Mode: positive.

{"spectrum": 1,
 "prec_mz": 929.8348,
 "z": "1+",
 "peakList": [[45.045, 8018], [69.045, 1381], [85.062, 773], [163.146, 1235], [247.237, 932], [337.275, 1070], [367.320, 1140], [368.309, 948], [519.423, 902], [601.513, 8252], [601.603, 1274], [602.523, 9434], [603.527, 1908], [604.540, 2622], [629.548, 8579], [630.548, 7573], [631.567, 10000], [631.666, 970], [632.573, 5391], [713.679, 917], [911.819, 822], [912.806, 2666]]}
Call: Tentative composition C59H110NO6+. The selected precursor is its M+1 isotope peak. (p = 0.82). Observed at 658 s.

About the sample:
Source: Canis lupus familiaris
Sample metadata: material: colon contents (pooled); method: LC-QTOF CSH column, positive mode, MS/MS
Data set: Metabolomics Workbench ST000328 - GNPS - Primary metabolites at different points along dog gastrointestinal tract (CSH chromatography)
